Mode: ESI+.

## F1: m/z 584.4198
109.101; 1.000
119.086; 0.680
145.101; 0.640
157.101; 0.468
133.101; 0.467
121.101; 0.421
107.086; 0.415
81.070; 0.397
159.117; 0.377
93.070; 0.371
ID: Small ions: 159.117 C12H15+, 157.101 C12H13+, 145.101 C11H13+, 133.101 C10H13+, 119.086 C9H11+, 109.101 C8H13+, 107.086 C8H11+, 93.070 C7H9+, 81.070 C6H9+. No formula scored well. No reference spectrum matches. Retention time: 5.8 min.

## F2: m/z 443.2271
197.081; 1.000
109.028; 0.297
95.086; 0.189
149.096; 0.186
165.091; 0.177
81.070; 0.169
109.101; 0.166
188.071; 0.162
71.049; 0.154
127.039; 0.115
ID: Small ions: 109.101 C8H13+, 95.086 C7H11+, 81.070 C6H9+, 71.049 C4H7O+. No formula scored well. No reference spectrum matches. Retention time: 5.7 min.

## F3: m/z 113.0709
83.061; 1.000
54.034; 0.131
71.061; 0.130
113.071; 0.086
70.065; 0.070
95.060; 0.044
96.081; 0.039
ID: C5H9N2O+; most likely C5H8N2O as [M+H]+. No structure assigned. Confidence 0.76. Retention time: 6.1 min.
Peak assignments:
- 54.034: C3H4N+ (loss of C2H5NO)
- 70.065: C4H8N+ (loss of HNCO)
- 71.061: C3H7N2+ (loss of C2H2O)
- 83.061: C4H7N2+ (loss of CH2O)
- 95.060: C5H7N2+ (loss of H2O)
- 113.071: precursor

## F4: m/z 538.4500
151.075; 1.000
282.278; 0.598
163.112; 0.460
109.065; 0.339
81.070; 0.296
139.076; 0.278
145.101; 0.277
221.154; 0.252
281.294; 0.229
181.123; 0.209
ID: Small ions: 145.101 C11H13+, 81.070 C6H9+. No formula scored well. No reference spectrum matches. Retention time: 6.1 min.

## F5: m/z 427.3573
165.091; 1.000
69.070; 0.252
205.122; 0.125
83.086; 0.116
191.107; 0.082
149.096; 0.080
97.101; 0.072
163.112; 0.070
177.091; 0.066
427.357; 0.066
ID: [M+H]+ of C29H46O2; a weak lead is CC(C)=CCCC(C)=CCCC(C)CCCC1(C)CCc2c(C)c(O)c(C)c(C)c2O1 or something close to it. Confidence 0.52. Retention time: 5.7 min.
Candidates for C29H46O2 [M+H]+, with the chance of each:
- 0.48 CC(C)=CCCC(C)=CCCC(C)CCCC1(C)CCc2c(C)c(O)c(C)c(C)c2O1
- 0.52 other
Peak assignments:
- 69.070: C5H9+
- 83.086: C6H11+
- 97.101: C7H13+
- 149.096: C10H13O+
- 163.112: C11H15O+
- 165.091: C10H13O2+
- 177.091: C11H13O2+
- 191.107: C12H15O2+
- 205.122: C13H17O2+
- 427.357: precursor

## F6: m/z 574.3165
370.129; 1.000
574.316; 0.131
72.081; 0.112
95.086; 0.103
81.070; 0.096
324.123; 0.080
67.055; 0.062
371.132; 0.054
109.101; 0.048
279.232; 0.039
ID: Small ions: 95.086 C7H11+, 81.070 C6H9+, 72.081 C4H10N+, 67.055 C5H7+. Formula candidates: C35H44NO6+ (95% of fragment height). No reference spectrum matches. Retention time: 5.9 min.

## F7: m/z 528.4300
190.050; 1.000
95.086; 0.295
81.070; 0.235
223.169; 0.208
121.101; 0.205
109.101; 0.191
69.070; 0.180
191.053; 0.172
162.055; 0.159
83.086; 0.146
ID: Small ions: 109.101 C8H13+, 95.086 C7H11+, 83.086 C6H11+, 81.070 C6H9+, 69.070 C5H9+. No formula scored well. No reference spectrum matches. Retention time: 5.7 min.

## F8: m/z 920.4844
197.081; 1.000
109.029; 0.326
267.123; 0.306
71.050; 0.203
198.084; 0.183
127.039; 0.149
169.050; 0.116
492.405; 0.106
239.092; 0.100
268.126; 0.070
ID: [M+NH4]+ of C44H70O19; a weak lead is CC(C)C(=O)OCC1OC(OC2C(COC(=O)C(C)C)OC(OC(=O)C(C)C)C(OC(=O)C(C)C)C2OC(=O)C(C)C)C(OC(=O)C(C)C)C(OC(=O)C(C)C)C1OC(=O)C(C)C or something close to it. Confidence 0.51. Retention time: 5.7 min.
Candidates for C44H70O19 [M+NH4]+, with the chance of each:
- 0.24 CC(C)C(=O)OCC1OC(OC2(COC(=O)C(C)C)OC(COC(=O)C(C)C)C(OC(=O)C(C)C)C2OC(=O)C(C)C)C(OC(=O)C(C)C)C(OC(=O)C(C)C)C1OC(=O)C(C)C
- 0.11 CC(C)C(=O)OCC1OC(OC2OC(COC(=O)C(C)C)C(OC(=O)C(C)C)C(OC(=O)C(C)C)C2OC(=O)C(C)C)C(OC(=O)C(C)C)C(OC(=O)C(C)C)C1OC(=O)C(C)C
- 0.10 CC(C)C(=O)OCC1OC(OC2C(COC(=O)C(C)C)OC(OC(=O)C(C)C)C(OC(=O)C(C)C)C2OC(=O)C(C)C)C(OC(=O)C(C)C)C(OC(=O)C(C)C)C1OC(=O)C(C)C
- 0.06 CCCC(=O)OCC1OC(OC2C(COC(=O)CCC)OC(OC(=O)CCC)C(OC(=O)CCC)C2OC(=O)CCC)C(OC(=O)CCC)C(OC(=O)CCC)C1OC(=O)CCC
- 0.06 CCCC(=O)OCC1OC(OC2(COC(=O)CCC)OC(COC(=O)CCC)C(OC(=O)CCC)C2OC(=O)CCC)C(OC(=O)CCC)C(OC(=O)CCC)C1OC(=O)CCC
- 0.43 other
Peak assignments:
- 71.050: C4H7O+
- 109.029: C6H5O2+
- 127.039: C6H7O3+
- 169.050: C8H9O4+
- 197.081: C10H13O4+
- 239.092: C12H15O5+
- 267.123: C14H19O5+
- 492.405: C30H54NO4+

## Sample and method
Organism or sample type: Homo sapiens
Instrument: Q Exactive
Preparation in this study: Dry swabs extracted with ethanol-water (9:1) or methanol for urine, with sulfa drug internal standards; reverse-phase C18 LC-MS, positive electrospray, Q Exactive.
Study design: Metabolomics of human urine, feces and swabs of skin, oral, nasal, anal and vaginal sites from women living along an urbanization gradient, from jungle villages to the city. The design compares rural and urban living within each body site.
Extract: ethanol-water (9:1)
Method: C18 positive ESI, Q Exactive
Clinical group: healthy
Material: feces
Study: Amerindians UrbanizationGradient
MassIVE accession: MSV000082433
